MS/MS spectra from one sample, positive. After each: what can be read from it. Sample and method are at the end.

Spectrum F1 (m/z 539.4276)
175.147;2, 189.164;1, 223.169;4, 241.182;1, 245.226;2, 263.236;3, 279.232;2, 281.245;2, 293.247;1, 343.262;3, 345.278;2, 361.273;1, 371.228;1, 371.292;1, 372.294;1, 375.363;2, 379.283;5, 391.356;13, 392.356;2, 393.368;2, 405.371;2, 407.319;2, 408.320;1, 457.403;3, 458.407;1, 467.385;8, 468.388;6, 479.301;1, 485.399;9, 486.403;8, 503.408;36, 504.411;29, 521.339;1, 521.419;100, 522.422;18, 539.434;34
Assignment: C32H59O6+; most likely C32H58O6 as [M+H]+. No structure assigned. Eluted at 95 s.
Annotated peaks: 223.169 = C14H23O2+; 379.283 = C23H39O4+ loss of C9H20O2; 391.356 = C26H47O2+ loss of C6H12O4; 467.385 = C32H51O2+ loss of H8O4; 485.399 = C32H53O3+ loss of 3 H2O; 503.408 = C32H55O4+ loss of 2 H2O; 521.419 = C32H57O5+ loss of H2O; 539.434 = C32H59O6+ (precursor)
Structure candidates for C32H58O6 [M+H]+, most likely first: 13,20-dioxodotriacontanedioic acid, O=C(O)CCCCCCCCCCCC(=O)CCCCCCC(=O)CCCCCCCCCCCC(=O)O: 0.11; something else: 0.89

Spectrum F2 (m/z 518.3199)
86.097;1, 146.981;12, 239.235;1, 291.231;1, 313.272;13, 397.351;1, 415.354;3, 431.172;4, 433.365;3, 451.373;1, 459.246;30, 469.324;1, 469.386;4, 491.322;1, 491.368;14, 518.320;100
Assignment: A weak lead: LPC 16:0, C24H50NO7P, [M+Na]+. Eluted at 89 s.
Annotated peaks: 146.981 = C2H5NaO4P+; 313.272 = C19H37O3+; 459.246 = C21H41NaO7P+ loss of C3H9N; 518.320 = C24H50NNaO7P+ (precursor)

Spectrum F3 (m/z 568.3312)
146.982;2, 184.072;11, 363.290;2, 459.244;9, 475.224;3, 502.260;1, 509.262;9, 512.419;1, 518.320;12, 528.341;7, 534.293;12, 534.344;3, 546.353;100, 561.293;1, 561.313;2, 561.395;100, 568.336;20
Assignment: Tentative composition C28H52NNaO7P+. This scan alone may not settle the call. Much of the strong signal is not assigned to this ion. Eluted at 99 s.

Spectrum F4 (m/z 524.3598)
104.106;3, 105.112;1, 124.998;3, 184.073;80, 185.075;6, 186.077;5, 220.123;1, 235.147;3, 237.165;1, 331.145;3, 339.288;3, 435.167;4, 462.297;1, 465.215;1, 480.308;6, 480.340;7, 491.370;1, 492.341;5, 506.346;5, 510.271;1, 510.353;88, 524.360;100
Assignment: Tentative composition C26H53NO7P+. The selected precursor is its M+2 isotope peak. Eluted at 114 s.

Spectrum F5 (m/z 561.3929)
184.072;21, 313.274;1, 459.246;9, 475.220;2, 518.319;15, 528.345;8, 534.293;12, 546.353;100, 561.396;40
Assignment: Tentative composition C28H58NaO9+. This scan alone may not settle the call. Much of the strong signal is not assigned to this ion. Eluted at 99 s.

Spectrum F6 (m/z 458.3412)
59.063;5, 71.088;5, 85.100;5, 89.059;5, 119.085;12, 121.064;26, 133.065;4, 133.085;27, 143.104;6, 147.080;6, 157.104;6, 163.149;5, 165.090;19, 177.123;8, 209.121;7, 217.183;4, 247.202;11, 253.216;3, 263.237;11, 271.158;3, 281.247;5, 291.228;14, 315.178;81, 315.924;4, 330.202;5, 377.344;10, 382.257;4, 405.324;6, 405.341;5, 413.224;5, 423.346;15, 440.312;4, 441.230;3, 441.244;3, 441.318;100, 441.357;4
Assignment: Fragments with one fitting formula: 163.149 C12H19+, 119.085 C9H11+. No formula scored well. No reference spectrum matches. Eluted at 91 s.

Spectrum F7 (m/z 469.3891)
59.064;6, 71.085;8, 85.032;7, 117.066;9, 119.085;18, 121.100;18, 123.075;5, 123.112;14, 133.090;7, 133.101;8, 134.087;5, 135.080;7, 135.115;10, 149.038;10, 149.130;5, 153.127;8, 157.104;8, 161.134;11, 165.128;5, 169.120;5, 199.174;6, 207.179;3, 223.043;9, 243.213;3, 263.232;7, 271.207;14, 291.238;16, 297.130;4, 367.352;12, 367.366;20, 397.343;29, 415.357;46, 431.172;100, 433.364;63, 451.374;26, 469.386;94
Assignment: Tentative composition C28H53O5+. This scan alone may not settle the call. Eluted at 88 s.

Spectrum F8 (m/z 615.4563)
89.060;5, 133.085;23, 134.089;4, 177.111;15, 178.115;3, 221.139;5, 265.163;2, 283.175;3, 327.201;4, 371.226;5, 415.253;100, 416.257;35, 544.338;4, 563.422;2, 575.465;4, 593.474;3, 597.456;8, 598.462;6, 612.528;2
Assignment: Tentative composition C36H64NaO6+. Another ion of the same compound would help confirm this. Eluted at 115 s.

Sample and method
Species: Homo sapiens
Material: plasma
Title: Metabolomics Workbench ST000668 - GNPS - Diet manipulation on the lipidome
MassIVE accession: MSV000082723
